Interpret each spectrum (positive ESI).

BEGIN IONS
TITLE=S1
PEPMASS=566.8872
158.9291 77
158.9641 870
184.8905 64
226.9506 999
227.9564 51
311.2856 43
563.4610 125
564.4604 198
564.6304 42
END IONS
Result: Reads as inorganic or metal-containing ion. (p = 0.80). Eluted at 579 s.

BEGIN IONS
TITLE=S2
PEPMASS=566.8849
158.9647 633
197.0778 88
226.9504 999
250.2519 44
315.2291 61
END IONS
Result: Reads as salt cluster ion (C8O8F12Na5+). (p = 0.86). Eluted at 586 s.

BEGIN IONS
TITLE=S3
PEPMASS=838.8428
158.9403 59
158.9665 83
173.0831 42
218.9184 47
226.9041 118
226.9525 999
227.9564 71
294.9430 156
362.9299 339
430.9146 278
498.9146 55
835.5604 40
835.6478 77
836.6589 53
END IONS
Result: Reads as salt cluster ion (C12H8O20F6Na11+). (p = 0.89). Eluted at 587 s.

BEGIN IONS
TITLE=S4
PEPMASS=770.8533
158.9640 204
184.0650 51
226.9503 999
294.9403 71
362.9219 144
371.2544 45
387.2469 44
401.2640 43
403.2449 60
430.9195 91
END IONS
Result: Reads as salt cluster ion (C11H7O18F6Na10+). (p = 0.90). Eluted at 594 s.

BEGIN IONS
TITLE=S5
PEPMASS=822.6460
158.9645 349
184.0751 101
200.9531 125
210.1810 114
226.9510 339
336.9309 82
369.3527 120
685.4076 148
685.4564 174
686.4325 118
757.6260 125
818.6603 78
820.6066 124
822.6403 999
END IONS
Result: Tentative composition C46H89NNaO9+. This scan alone may not settle the call. Eluted at 596 s.

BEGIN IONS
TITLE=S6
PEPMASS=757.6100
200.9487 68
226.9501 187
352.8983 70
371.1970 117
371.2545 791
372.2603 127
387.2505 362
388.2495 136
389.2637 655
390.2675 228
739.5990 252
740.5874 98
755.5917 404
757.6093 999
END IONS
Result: Mass differences fit NH3 to 740.5874, H2O to 739.5990. No formula scored well. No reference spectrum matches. Eluted at 598 s.

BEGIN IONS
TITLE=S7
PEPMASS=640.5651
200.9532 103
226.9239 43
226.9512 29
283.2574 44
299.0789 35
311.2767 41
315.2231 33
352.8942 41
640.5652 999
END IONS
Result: Composition C40H75NNaO3+; not identified further. This ion alone may not settle the call. Eluted at 599 s.

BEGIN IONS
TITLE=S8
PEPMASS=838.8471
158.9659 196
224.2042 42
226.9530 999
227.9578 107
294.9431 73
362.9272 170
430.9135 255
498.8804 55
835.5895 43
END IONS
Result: Reads as salt cluster ion (C12H8O20F6Na11+). (p = 0.89). Eluted at 609 s.

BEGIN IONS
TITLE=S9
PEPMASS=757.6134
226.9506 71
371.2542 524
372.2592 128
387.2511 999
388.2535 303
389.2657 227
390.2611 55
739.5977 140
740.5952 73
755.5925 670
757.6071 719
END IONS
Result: Candidate ion formulas, none certain: C44H86O7P+, score 0.18. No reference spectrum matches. Eluted at 612 s.

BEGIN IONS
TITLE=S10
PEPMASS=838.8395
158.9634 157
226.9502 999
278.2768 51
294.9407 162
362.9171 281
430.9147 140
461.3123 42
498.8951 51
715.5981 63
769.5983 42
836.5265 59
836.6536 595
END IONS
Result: Reads as salt cluster ion (C12H12O24Na13+). This scan alone may not settle the call. (p = 0.70). Eluted at 615 s.

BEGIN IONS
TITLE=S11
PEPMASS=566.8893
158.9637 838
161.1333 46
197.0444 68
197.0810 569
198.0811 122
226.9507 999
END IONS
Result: Reads as salt cluster ion (C8O8F12Na5+). (p = 0.86). Eluted at 617 s.

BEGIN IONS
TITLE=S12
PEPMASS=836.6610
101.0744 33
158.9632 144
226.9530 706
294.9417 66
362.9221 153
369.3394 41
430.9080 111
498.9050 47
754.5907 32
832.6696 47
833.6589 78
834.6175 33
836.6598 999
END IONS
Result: Tentative composition C47H93N2NaO6P+. What was isolated is the M+1 isotope of that ion. Eluted at 617 s.

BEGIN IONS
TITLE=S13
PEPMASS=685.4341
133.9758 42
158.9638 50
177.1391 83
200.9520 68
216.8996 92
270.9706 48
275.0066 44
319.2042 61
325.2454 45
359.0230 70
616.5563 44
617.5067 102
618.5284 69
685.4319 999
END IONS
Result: Reads as siloxane background ion. This scan alone may not settle the call. (p = 0.93). Eluted at 622 s.

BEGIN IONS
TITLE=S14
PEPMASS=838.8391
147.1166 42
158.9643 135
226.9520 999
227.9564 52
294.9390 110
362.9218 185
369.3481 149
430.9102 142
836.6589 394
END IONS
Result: Reads as salt cluster ion (C12H8O20F6Na11+). (p = 0.89). Eluted at 631 s.

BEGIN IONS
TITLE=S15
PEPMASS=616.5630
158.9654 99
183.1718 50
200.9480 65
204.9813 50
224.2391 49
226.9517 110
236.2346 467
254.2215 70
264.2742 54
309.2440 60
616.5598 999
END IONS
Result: Probably Cer 40:4;O2, C40H73NO3, as [M+H]+. (p = 0.71). Eluted at 640 s.

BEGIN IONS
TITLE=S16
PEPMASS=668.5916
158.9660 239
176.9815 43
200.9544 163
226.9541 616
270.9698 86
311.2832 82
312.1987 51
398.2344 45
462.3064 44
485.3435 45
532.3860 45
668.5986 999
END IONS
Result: Reads as inorganic or metal-containing ion. (p = 0.80). Eluted at 642 s.

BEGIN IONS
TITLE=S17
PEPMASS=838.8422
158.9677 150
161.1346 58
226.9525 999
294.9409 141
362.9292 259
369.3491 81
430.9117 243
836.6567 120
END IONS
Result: Reads as salt cluster ion (C12H8O20F6Na11+). (p = 0.89). Eluted at 648 s.

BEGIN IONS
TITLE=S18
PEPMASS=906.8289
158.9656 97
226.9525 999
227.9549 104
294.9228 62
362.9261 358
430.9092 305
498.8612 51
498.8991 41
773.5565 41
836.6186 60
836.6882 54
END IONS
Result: Reads as salt cluster ion (C13H13O26Na14+). (p = 0.90). Eluted at 649 s.

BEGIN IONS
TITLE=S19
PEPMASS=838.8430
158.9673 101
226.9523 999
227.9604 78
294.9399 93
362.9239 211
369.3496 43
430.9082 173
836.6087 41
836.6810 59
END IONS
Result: Reads as salt cluster ion (C12H8O20F6Na11+). (p = 0.89). Eluted at 651 s.

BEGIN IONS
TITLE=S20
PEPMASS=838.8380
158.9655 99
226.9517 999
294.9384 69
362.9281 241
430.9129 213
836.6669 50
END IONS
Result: Reads as salt cluster ion (C12H8O20F6Na11+). (p = 0.89). Eluted at 653 s.

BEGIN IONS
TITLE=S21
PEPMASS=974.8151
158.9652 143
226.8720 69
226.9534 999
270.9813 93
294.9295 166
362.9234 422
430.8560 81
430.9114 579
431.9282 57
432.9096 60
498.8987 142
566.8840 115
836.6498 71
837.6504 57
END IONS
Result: Reads as salt cluster ion (C14H14O28Na15+). (p = 0.65). Eluted at 654 s.

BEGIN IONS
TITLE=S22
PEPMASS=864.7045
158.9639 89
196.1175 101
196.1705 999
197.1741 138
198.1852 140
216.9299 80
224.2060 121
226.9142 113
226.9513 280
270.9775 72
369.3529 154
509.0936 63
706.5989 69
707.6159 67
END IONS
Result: Tentative composition C55H94NO6+. (p = 0.56). Eluted at 676 s.

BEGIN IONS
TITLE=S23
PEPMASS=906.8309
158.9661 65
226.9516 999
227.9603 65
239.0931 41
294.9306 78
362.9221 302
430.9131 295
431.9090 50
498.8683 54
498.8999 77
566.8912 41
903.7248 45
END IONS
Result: Reads as salt cluster ion (C13H13O26Na14+). This scan alone may not settle the call. (p = 0.87). Eluted at 680 s.

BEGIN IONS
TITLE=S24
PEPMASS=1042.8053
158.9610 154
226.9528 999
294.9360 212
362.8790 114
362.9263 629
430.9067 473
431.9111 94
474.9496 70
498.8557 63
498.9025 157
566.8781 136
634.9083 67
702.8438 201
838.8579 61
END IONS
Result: Reads as salt cluster ion (C15H13O28F3Na15+). This scan alone may not settle the call. (p = 0.69). Eluted at 684 s.

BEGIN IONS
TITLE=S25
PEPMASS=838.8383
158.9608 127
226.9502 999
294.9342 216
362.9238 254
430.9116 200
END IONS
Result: Reads as salt cluster ion (C12H8O20F6Na11+). (p = 0.89). Eluted at 686 s.

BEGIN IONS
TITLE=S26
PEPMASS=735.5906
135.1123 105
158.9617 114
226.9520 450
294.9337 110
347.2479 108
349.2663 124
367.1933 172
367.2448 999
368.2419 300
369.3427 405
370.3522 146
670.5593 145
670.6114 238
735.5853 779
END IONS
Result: Tentative composition C46H80NaO5+. This scan alone may not settle the call. Some main peaks are unassigned, so the spectrum may be mixed. Eluted at 686 s.

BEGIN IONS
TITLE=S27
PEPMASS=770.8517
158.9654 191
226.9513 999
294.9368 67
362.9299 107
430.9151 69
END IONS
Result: Reads as salt cluster ion (C11H7O18F6Na10+). (p = 0.90). Eluted at 689 s.

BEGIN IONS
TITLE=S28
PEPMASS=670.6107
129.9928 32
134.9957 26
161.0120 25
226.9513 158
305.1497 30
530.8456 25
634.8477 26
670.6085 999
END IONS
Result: Reads as inorganic or metal-containing ion. This scan alone may not settle the call. (p = 0.78). Eluted at 689 s.

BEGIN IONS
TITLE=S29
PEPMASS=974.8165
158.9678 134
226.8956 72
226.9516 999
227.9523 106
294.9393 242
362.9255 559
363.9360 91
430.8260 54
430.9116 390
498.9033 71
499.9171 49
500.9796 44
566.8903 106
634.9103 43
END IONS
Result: Tentative composition C63H108NO6+. This scan alone may not settle the call. Some main peaks are unassigned, so the spectrum may be mixed. Eluted at 689 s.

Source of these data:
Source given for the study: animalia
MS platform: maXis
Preparation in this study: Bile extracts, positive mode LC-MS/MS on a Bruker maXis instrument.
Method: positive mode LC-MS/MS, maXis
Material: bile
Project: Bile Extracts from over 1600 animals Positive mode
